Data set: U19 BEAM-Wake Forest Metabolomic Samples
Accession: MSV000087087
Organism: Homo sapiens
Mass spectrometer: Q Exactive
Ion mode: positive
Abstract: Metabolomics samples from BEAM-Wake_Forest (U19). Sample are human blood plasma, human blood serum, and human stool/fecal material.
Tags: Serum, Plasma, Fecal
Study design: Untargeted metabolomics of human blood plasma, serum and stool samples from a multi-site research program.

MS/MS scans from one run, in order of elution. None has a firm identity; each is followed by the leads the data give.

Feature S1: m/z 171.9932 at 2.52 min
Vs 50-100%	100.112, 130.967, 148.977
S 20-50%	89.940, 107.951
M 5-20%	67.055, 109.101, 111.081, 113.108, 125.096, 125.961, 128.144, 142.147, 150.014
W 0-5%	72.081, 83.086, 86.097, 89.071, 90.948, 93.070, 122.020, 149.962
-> Reads as inorganic or metal-containing ion. Confidence 0.80.

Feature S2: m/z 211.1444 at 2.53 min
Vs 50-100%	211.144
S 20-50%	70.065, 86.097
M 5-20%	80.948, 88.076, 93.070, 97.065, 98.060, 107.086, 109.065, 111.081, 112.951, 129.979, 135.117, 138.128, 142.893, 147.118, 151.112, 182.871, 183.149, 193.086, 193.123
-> [M+H]+ of C11H18N2O2; probably Cyclo(proline-leucine), CC(C)CC1NC(=O)C2CCCN2C1=O or a near isomer. Confidence 0.83.
Fragment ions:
  211.144: C11H19N2O2+ (precursor)
  183.149: C10H19N2O+ (CO lost)
  151.112: C10H15O+ (CH4N2O lost)
  138.128: C9H16N+ (C2H3NO2 lost)
  135.117: C10H15+ (CH4N2O2 lost)
  111.081: C7H11O+
  109.065: C7H9O+
  107.086: C8H11+
  98.060: C5H8NO+
  97.065: C6H9O+
  93.070: C7H9+
  88.076: C4H10NO+
  86.097: C5H12N+
  70.065: C4H8N+
Chance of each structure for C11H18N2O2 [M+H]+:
  Cyclo(proline-leucine), CC(C)CC1NC(=O)C2CCCN2C1=O, p=0.48
  not listed, p=0.52

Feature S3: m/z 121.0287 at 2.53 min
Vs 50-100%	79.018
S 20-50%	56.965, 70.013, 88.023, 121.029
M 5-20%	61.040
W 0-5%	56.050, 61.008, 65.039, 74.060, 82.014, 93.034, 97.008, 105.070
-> Tentatively Salicylic acid, O=C(O)c1ccccc1O (C7H6O3, [M+H-H2O]+).

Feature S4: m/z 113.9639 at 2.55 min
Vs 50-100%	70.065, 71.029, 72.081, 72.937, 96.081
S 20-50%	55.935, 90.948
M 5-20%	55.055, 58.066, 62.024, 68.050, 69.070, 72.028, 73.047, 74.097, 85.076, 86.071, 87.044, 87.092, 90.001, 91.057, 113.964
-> Probably not a sample metabolite as such: iron adduct ion, FeC2H4NO+. This scan alone may not settle the call. Confidence 0.95.

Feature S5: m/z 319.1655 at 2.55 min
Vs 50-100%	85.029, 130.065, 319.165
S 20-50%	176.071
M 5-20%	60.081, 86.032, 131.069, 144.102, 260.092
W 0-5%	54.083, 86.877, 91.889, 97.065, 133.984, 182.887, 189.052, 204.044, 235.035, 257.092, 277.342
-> Tentatively C[N+](C)(C)CC(CC(=O)[O-])OC(=O)Cc1c[nH]c2ccccc12 (C17H22N2O4, [M+H]+). Confidence 0.62.
Fragment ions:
  319.165: C17H23N2O4+ (precursor)
  260.092: C14H14NO4+ (C3H9N lost)
  176.071: C10H10NO2+
  144.102: C7H14NO2+
  130.065: C9H8N+
  85.029: C4H5O2+
  60.081: C3H10N+
Chance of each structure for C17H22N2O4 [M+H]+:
  C[N+](C)(C)CC(CC(=O)[O-])OC(=O)Cc1c[nH]c2ccccc12, p=0.62
  not listed, p=0.38

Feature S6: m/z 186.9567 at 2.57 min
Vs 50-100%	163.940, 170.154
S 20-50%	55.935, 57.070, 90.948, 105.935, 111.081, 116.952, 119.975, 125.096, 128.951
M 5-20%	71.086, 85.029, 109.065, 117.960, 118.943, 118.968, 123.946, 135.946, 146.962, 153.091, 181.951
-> Reads as inorganic or metal-containing ion. This scan alone may not settle the call. Confidence 0.78.

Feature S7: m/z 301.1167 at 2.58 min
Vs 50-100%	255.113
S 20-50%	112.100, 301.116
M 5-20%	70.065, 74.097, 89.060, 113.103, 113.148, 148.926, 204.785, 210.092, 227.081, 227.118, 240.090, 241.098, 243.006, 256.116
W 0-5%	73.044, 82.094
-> Fragments with one fitting formula: 89.060 C4H9O2+, 74.097 C4H12N+, 70.065 C4H8N+.

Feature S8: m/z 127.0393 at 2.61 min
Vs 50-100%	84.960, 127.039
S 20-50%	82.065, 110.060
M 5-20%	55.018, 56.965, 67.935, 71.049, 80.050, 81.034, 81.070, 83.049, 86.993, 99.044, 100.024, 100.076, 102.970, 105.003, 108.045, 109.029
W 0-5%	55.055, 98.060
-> Composition C6H7O3+; not identified further. Another ion of the same compound would help confirm this. Some main peaks are unassigned, so the spectrum may be mixed.
